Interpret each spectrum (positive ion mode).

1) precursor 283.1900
* mz 57.0703 intens 0.05 C4H9+
* mz 73.0287 intens 0.08 C3H5O2+
* mz 89.0598 intens 1.00
* mz 95.0855 intens 0.05 C7H11+
* mz 109.1012 intens 0.10 C8H13+
* mz 133.0860 intens 0.42
* mz 135.0803 intens 0.06 C9H11O+
* mz 137.0961 intens 0.04 C9H13O+
* mz 139.0755 intens 0.05 C8H11O2+
* mz 149.1325 intens 0.08 C11H17+
* mz 151.1483 intens 0.06 C11H19+
* mz 167.1429 intens 0.04 C11H19O+
* mz 177.1123 intens 0.08
* mz 195.1381 intens 0.53 C12H19O2+ (loss of C4H8O2)
* mz 239.1487 intens 0.08
Annotation: Likely formula C16H26O4 ([M+H]+, ion C16H27O4+). A better scan would help confirm this. Estimated probability 0.87. Elutes at 4.2 min.

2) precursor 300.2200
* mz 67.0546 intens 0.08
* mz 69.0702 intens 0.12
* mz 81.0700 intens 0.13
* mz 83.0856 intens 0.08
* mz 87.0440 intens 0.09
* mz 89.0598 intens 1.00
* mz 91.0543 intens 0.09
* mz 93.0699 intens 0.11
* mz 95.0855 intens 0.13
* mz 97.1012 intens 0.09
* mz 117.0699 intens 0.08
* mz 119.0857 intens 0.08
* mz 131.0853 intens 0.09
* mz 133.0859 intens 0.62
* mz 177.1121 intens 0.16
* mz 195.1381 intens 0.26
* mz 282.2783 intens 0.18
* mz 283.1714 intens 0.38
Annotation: Low-mass fragments fit 97.1012 C7H13+, 95.0855 C7H11+, 93.0699 C7H9+, 91.0543 C7H7+, 89.0598 C4H9O2+, 87.0440 C4H7O2+, 83.0856 C6H11+, 81.0700 C6H9+, 69.0702 C5H9+, 67.0546 C5H7+. Often a marker: 89.0598 (polyethylene glycol unit); isomers are possible. Elutes at 4.2 min.

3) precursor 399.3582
* mz 69.0702 intens 0.05 C5H9+
* mz 73.0287 intens 0.13 C3H5O2+
* mz 89.0598 intens 0.13
* mz 101.0962 intens 0.04 C6H13O+
* mz 133.0860 intens 0.06
* mz 296.2942 intens 1.00 C19H38NO+
* mz 297.2975 intens 0.08
Annotation: [M+H]+ of C23H46N2O3; probably pendecamaine, CCCCCCCCCCCCCCCC(=O)NCCC[N+](C)(C)CC(=O)[O-] or a near isomer. Estimated probability 0.78. Elutes at 4.3 min.
Ranked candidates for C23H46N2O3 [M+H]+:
- pendecamaine, CCCCCCCCCCCCCCCC(=O)NCCC[N+](C)(C)CC(=O)[O-], p=0.78
- other, p=0.22

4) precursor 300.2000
* mz 69.0702 intens 0.05 C5H9+
* mz 79.0547 intens 0.04 C6H7+
* mz 81.0700 intens 0.05 C6H9+
* mz 83.0859 intens 0.04 C6H11+
* mz 87.0441 intens 0.08 C4H7O2+
* mz 89.0597 intens 1.00 C4H9O2+ (piece *CCOCCO)
* mz 91.0545 intens 0.04 C7H7+
* mz 93.0700 intens 0.05 C7H9+
* mz 95.0853 intens 0.06 C7H11+
* mz 97.1015 intens 0.05 C7H13+
* mz 109.1012 intens 0.06 C8H13+
* mz 117.0697 intens 0.06 C9H9+
* mz 119.0861 intens 0.05 C9H11+
* mz 121.1015 intens 0.04 C9H13+
* mz 133.0859 intens 0.51
* mz 145.1018 intens 0.04 C11H13+
* mz 177.1122 intens 0.13
* mz 283.1748 intens 0.38 C12H27O7+ (loss of NH3)
Annotation: [M+NH4]+ of C12H26O7, probably Hexaethylene glycol, OCCOCCOCCOCCOCCOCCO. Likely class: Organooxygen compounds. Estimated probability 0.89. Elutes at 4.3 min.
Ranked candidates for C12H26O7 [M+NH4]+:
- Hexaethylene glycol, OCCOCCOCCOCCOCCOCCO, p=0.89
- other, p=0.11

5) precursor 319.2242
* mz 67.0546 intens 0.04 C5H7+
* mz 81.0700 intens 0.09 C6H9+
* mz 85.0285 intens 0.43 C4H5O2+
* mz 91.0541 intens 0.05 C7H7+
* mz 95.0854 intens 0.08 C7H11+
* mz 107.0855 intens 0.05 C8H11+
* mz 109.1011 intens 0.09 C8H13+
* mz 117.0697 intens 0.04 C9H9+
* mz 121.1012 intens 0.12 C9H13+
* mz 135.0807 intens 0.08 C9H11O+
* mz 145.1016 intens 0.04 C11H13+
* mz 147.0810 intens 0.15 C10H11O+
* mz 149.0963 intens 0.04 C10H13O+
* mz 177.1277 intens 0.10 C12H17O+
* mz 263.1274 intens 0.10
* mz 283.2268 intens 0.04 C17H31O3+ (loss of CHNa)
* mz 301.2161 intens 0.04
* mz 319.2245 intens 1.00 precursor
Annotation: Ion formula probably C18H32NaO3+. This ion alone may not settle the call. Estimated probability 0.88. Elutes at 4.4 min.

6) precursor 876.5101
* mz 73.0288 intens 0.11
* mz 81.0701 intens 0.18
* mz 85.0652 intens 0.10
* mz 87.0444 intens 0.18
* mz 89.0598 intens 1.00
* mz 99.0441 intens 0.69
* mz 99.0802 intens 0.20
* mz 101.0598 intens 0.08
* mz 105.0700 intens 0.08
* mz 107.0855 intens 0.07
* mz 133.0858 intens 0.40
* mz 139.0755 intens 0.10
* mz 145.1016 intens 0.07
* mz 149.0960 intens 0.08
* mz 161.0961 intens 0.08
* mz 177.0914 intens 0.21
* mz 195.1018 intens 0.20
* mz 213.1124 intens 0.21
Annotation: Low-mass fragments fit 145.1016 C11H13+, 107.0855 C8H11+, 105.0700 C8H9+, 101.0598 C5H9O2+, 99.0441 C5H7O2+, 89.0598 C4H9O2+, 87.0444 C4H7O2+, 85.0652 C5H9O+, 81.0701 C6H9+, 73.0288 C3H5O2+. Often a marker: 89.0598 (polyethylene glycol unit); isomers are possible. Elutes at 4.4 min.

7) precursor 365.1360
* mz 57.0704 intens 0.11 C4H9+
* mz 69.0703 intens 0.02 C5H9+
* mz 81.0701 intens 0.02 C6H9+
* mz 85.0648 intens 0.08 C5H9O+
* mz 95.0856 intens 0.02 C7H11+
* mz 97.0648 intens 0.01 C6H9O+
* mz 107.0854 intens 0.02 C8H11+
* mz 109.0649 intens 0.02 C7H9O+
* mz 123.0807 intens 0.01 C8H11O+
* mz 135.0805 intens 0.02 C9H11O+
* mz 140.0373 intens 0.02
* mz 177.1277 intens 0.03 C12H17O+
* mz 185.0428 intens 0.02 C6H10NaO5+
* mz 203.0524 intens 0.04
* mz 263.2007 intens 0.06
* mz 329.2477 intens 0.02
* mz 347.2583 intens 0.16
* mz 365.1369 intens 1.00 precursor
Annotation: Ion formula probably C20H22NaO5+. A better scan would help confirm this. Estimated probability 0.82. Elutes at 4.4 min.

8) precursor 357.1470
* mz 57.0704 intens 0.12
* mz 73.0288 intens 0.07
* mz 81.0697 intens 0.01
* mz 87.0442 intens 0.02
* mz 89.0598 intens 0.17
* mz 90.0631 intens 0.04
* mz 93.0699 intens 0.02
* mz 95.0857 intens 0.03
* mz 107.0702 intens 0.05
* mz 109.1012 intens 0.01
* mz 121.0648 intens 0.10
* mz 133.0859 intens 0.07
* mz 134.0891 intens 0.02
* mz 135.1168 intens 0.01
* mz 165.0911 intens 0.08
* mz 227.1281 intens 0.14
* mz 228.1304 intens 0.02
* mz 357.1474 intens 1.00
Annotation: Formula candidates: C16H25N2O5S+ 0.20. Low-mass fragments fit 135.1168 C10H15+, 121.0648 C8H9O+, 109.1012 C8H13+, 107.0702 C4H11O3+, 95.0857 C7H11+, 93.0699 C7H9+, 89.0598 C4H9O2+, 87.0442 C4H7O2+, 81.0697 C6H9+, 73.0288 C3H5O2+, 57.0704 C4H9+. Often a marker: 89.0598 (polyethylene glycol unit); isomers are possible. Elutes at 4.5 min.

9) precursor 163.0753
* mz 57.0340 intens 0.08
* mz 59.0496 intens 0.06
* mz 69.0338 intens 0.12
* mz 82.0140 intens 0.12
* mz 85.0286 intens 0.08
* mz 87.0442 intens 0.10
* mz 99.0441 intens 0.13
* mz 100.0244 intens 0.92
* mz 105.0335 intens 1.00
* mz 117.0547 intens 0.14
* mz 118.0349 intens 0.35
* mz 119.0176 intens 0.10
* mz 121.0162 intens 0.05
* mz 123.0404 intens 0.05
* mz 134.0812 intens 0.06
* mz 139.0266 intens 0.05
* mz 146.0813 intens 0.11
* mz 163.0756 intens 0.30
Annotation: The ion is C10H11O2+. Possibly formed in the source. Elutes at 4.6 min.

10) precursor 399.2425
* mz 57.0704 intens 0.15 C4H9+
* mz 71.0858 intens 0.12 C5H11+
* mz 73.0287 intens 0.59 C3H5O2+
* mz 85.1013 intens 0.08 C6H13+
* mz 89.0598 intens 1.00 C4H9O2+
* mz 133.0860 intens 0.41
* mz 151.0967 intens 0.25 C6H15O4+
* mz 177.1127 intens 0.05 C8H17O4+
* mz 319.2844 intens 0.05 C18H39O4+ (loss of SO3)
* mz 357.1453 intens 0.04
Annotation: [M+H]+ of C18H38O7S; a weak lead is 2-[2-(2-dodecoxyethoxy)ethoxy]ethyl hydrogen sulfate, CCCCCCCCCCCCOCCOCCOCCOS(=O)(=O)O or something close to it. Likely class: Organic sulfuric acids and derivatives. Estimated probability 0.61. Elutes at 4.6 min.
Ranked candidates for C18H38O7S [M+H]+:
- 2-[2-(2-dodecoxyethoxy)ethoxy]ethyl hydrogen sulfate, CCCCCCCCCCCCOCCOCCOCCOS(=O)(=O)O, p=0.61
- other, p=0.39

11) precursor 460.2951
* mz 57.0704 intens 0.14 C4H9+
* mz 71.0858 intens 0.13 C5H11+
* mz 73.0287 intens 0.09 C3H5O2+
* mz 85.1013 intens 0.09 C6H13+
* mz 87.0442 intens 0.04 C4H7O2+
* mz 89.0598 intens 1.00 C4H9O2+
* mz 107.0703 intens 0.05 C4H11O3+
* mz 133.0860 intens 0.47
* mz 177.1123 intens 0.11 C8H17O4+
* mz 195.1228 intens 0.22 C8H19O5+
* mz 363.3108 intens 0.50 C20H43O5+ (loss of H3NO3S)
* mz 364.3148 intens 0.04
Annotation: [M+NH4]+ of C20H42O8S; probably CCCCCCCCCCCCOCCOCCOCCOCCOS(=O)(=O)O or a near isomer. Estimated probability 0.74. Elutes at 4.6 min.
Ranked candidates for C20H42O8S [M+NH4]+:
- CCCCCCCCCCCCOCCOCCOCCOCCOS(=O)(=O)O, p=0.74
- other, p=0.26

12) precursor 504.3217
* mz 57.0704 intens 0.19 C4H9+
* mz 71.0858 intens 0.16 C5H11+
* mz 73.0287 intens 0.10 C3H5O2+
* mz 85.1013 intens 0.11 C6H13+
* mz 89.0598 intens 1.00 C4H9O2+
* mz 133.0860 intens 0.55
* mz 177.1123 intens 0.11 C8H17O4+
* mz 239.1490 intens 0.14 C10H23O6+
* mz 257.2469 intens 0.05 C16H33O2+
* mz 397.1126 intens 0.04
* mz 407.3371 intens 0.47 C22H47O6+ (loss of H3NO3S)
* mz 408.3399 intens 0.05
* mz 417.1399 intens 0.13
* mz 435.1500 intens 0.07
* mz 440.1560 intens 0.13
Annotation: [M+NH4]+ of C22H46O9S; probably C12-alkyl-5-ethoxy-sulfate, CCCCCCCCCCCCOCCOCCOCCOCCOCCOS(=O)(=O)O or a near isomer. Estimated probability 0.71. Elutes at 4.7 min.
Ranked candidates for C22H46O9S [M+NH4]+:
- C12-alkyl-5-ethoxy-sulfate, CCCCCCCCCCCCOCCOCCOCCOCCOCCOS(=O)(=O)O, p=0.71
- other, p=0.29

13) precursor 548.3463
* mz 57.0704 intens 0.21 C4H9+
* mz 71.0859 intens 0.20 C5H11+
* mz 73.0288 intens 0.06 C3H5O2+
* mz 73.0653 intens 0.05 C4H9O+
* mz 85.1014 intens 0.15 C6H13+
* mz 89.0598 intens 1.00 C4H9O2+
* mz 133.0860 intens 0.50
* mz 177.1121 intens 0.15 C8H17O4+
* mz 257.2475 intens 0.07 C16H33O2+
* mz 283.1749 intens 0.08 C12H27O7+
* mz 451.3636 intens 0.40 C24H51O7+ (loss of H3NO3S)
* mz 452.3676 intens 0.06
Annotation: [M+NH4]+ of C24H50O10S; a weak lead is CCCCCCCCCCCCOCCOCCOCCOCCOCCOCCOS(=O)(=O)O or something close to it. Likely class: Organic sulfuric acids and derivatives. Estimated probability 0.58. Elutes at 4.7 min.
Ranked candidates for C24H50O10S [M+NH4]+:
- CCCCCCCCCCCCOCCOCCOCCOCCOCCOCCOS(=O)(=O)O, p=0.58
- other, p=0.42

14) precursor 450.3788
* mz 55.0549 intens 0.10 C4H7+
* mz 73.0651 intens 1.00 C4H9O+
* mz 145.1223 intens 0.14 C8H17O2+
* mz 393.2101 intens 0.39
Annotation: Likely formula C24H48O6 ([M+NH4]+, ion C24H52NO6+). Estimated probability 0.80. Elutes at 4.8 min.
Ranked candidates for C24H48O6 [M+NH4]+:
- 1,6,11,16,21,26-hexaoxacyclotriacontane, C1CCOCCCCOCCCCOCCCCOCCCCOCCCCOC1, p=0.48
- other, p=0.52

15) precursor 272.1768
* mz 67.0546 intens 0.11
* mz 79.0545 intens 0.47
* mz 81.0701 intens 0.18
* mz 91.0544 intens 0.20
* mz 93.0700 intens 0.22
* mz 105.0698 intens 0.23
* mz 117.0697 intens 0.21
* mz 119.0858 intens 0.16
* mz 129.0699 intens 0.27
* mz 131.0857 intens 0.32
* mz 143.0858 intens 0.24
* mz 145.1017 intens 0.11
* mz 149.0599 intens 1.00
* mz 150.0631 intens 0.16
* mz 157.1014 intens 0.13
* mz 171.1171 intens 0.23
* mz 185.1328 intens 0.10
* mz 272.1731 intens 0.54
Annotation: Formula candidates: C14H27NO2P+ 0.67. The first would be C14H26NO2P as [M+H]+. Low-mass fragments fit 171.1171 C13H15+, 157.1014 C12H13+, 145.1017 C11H13+, 143.0858 C11H11+, 131.0857 C10H11+, 129.0699 C10H9+, 119.0858 C9H11+, 117.0697 C9H9+, 105.0698 C8H9+, 93.0700 C7H9+, 91.0544 C7H7+, 81.0701 C6H9+, 79.0545 C6H7+, 67.0546 C5H7+. Often a marker: 91.0544 (benzyl or tropylium); isomers are possible. Elutes at 4.8 min.

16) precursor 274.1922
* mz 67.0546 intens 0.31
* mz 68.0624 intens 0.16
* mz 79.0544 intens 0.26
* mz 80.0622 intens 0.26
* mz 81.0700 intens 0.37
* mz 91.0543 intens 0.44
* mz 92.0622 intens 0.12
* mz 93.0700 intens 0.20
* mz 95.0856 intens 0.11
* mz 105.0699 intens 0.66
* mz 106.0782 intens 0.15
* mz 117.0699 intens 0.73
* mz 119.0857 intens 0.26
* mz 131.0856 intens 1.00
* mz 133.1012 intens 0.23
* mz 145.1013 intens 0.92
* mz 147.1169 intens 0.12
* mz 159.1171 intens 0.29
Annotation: Formula candidates: C16H24N3O+ 0.11. Low-mass fragments fit 159.1171 C12H15+, 147.1169 C11H15+, 145.1013 C11H13+, 131.0856 C10H11+, 119.0857 C9H11+, 117.0699 C9H9+, 105.0699 C8H9+, 95.0856 C7H11+, 93.0700 C7H9+, 91.0543 C7H7+, 81.0700 C6H9+, 79.0544 C6H7+, 67.0546 C5H7+. Often a marker: 91.0543 (benzyl or tropylium); isomers are possible. Elutes at 4.9 min.

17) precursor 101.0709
* mz 56.9653 intens 0.04
* mz 59.0608 intens 1.00 C2H7N2+ (loss of C2H2O)
* mz 60.0448 intens 0.12 C2H6NO+ (loss of C2H3N)
* mz 101.0710 intens 0.05 precursor
Annotation: Likely formula C4H8N2O ([M+H]+, ion C4H9N2O+). Estimated probability 0.82. Elutes at 4.9 min.
Ranked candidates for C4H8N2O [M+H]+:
- N-(1-aminoethylidene)acetamide, CC(=O)N=C(C)N, p=0.11
- N-(methyliminomethyl)acetamide, CN=CNC(C)=O, p=0.05
- other, p=0.84

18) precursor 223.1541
* mz 69.0701 intens 0.05 C5H9+
* mz 73.0287 intens 0.96 C3H5O2+
* mz 73.0651 intens 0.37 C4H9O+
* mz 89.0598 intens 1.00 C4H9O2+
* mz 113.9638 intens 0.14
* mz 117.0911 intens 0.33 C6H13O2+
* mz 131.9745 intens 0.04
* mz 133.0860 intens 0.30
* mz 137.9643 intens 0.07
* mz 141.9587 intens 0.10
* mz 155.9748 intens 0.36
* mz 156.9827 intens 0.14
* mz 159.9693 intens 0.12
* mz 174.9932 intens 0.07
* mz 177.9565 intens 0.24
* mz 195.1228 intens 0.09 C8H19O5+ (loss of C2H4)
* mz 200.9724 intens 0.28
* mz 223.1529 intens 0.05 precursor
Annotation: [M+H]+ of C10H22O5; a weak lead is 3,6,9,12-Tetraoxatetradecan-1-ol, CCOCCOCCOCCOCCO or something close to it. Likely class: Organooxygen compounds. Estimated probability 0.51. Elutes at 4.9 min.
Ranked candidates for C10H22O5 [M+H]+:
- 3,6,9,12-Tetraoxatetradecan-1-ol, CCOCCOCCOCCOCCO, p=0.41
- other, p=0.59

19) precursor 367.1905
* mz 69.0703 intens 0.04 C5H9+
* mz 80.9481 intens 0.30
* mz 82.9452 intens 0.06
* mz 91.0543 intens 0.13 C7H7+
* mz 204.0939 intens 0.06
* mz 219.1172 intens 1.00 C17H15+
* mz 229.1010 intens 0.06
* mz 247.1114 intens 0.12 C18H15O+
* mz 349.2740 intens 0.07
Annotation: Likely formula C23H26O4 ([M+H]+, ion C23H27O4+). Estimated probability 0.80. Elutes at 4.9 min.

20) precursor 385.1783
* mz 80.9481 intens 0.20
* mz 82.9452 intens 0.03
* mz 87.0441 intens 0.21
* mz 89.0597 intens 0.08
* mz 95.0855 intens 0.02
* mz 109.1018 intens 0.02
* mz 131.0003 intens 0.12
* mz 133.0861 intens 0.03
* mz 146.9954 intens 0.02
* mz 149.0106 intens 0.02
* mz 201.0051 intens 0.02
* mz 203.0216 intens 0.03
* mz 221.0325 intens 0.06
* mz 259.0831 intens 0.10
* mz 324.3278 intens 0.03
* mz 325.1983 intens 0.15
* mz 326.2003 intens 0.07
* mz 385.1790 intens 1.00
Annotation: Low-mass fragments fit 109.1018 C8H13+, 95.0855 C7H11+, 89.0597 C4H9O2+, 87.0441 C4H7O2+. Often a marker: 89.0597 (polyethylene glycol unit); isomers are possible. Elutes at 5.0 min.

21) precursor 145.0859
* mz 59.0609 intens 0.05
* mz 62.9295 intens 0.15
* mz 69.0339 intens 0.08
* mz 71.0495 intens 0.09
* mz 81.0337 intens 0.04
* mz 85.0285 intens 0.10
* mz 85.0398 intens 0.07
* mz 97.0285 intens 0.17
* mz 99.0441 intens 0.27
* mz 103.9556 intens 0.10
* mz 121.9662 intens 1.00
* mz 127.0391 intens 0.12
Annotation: The ion is C7H13O3+. Much of the strong signal is not assigned to this ion. Elutes at 5.0 min.

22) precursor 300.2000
* mz 57.0704 intens 0.05 C4H9+
* mz 67.0547 intens 0.06 C5H7+
* mz 69.0703 intens 0.07 C5H9+
* mz 81.0701 intens 0.09 C6H9+
* mz 83.0857 intens 0.06 C6H11+
* mz 87.0441 intens 0.07 C4H7O2+
* mz 89.0598 intens 1.00 C4H9O2+ (piece *CCOCCO)
* mz 91.0543 intens 0.05 C7H7+
* mz 93.0698 intens 0.05 C7H9+
* mz 95.0857 intens 0.11 C7H11+
* mz 97.1012 intens 0.08 C7H13+
* mz 109.1012 intens 0.06 C8H13+
* mz 117.0701 intens 0.05 C9H9+
* mz 119.0855 intens 0.06 C9H11+
* mz 131.0857 intens 0.05 C10H11+
* mz 133.0860 intens 0.55
* mz 177.1123 intens 0.17
* mz 283.1750 intens 0.41 C12H27O7+ (loss of NH3)
Annotation: [M+NH4]+ of C12H26O7, probably Hexaethylene glycol, OCCOCCOCCOCCOCCOCCO. Estimated probability 0.89. Elutes at 5.0 min.
Ranked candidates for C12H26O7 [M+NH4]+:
- Hexaethylene glycol, OCCOCCOCCOCCOCCOCCO, p=0.89
- other, p=0.11

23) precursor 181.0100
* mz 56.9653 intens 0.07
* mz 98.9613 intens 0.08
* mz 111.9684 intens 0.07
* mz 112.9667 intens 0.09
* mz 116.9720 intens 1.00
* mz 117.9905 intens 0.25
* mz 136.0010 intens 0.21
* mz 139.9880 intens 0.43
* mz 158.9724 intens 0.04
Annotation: Likely inorganic or metal-containing ion. Estimated probability 0.80. Elutes at 5.1 min.

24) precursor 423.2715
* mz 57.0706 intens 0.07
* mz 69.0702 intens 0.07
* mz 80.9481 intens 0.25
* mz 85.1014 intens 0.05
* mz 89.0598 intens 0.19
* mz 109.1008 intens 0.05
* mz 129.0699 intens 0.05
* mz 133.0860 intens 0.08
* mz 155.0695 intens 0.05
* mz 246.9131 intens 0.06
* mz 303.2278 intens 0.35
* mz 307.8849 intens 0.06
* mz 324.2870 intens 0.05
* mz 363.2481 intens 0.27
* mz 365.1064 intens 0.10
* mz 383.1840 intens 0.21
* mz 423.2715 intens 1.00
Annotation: Ion formula probably C24H39O6+. A better scan would help confirm this. Elutes at 5.1 min.

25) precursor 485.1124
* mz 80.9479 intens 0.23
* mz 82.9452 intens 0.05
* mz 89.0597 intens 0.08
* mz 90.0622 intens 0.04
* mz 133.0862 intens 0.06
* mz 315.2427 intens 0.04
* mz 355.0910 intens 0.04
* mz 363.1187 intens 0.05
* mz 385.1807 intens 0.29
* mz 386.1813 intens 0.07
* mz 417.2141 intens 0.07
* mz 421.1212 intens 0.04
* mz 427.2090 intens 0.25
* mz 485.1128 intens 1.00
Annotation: Ion formula probably C23H21F3N2NaO3S+. This ion alone may not settle the call. Elutes at 5.2 min.

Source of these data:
Source given for the study: environmental samples
Mass spectrometer: Q Exactive
Preparation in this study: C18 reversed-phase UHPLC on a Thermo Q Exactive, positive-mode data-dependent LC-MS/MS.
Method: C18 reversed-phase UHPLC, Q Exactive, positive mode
Project: EMP 500 Metabolomics
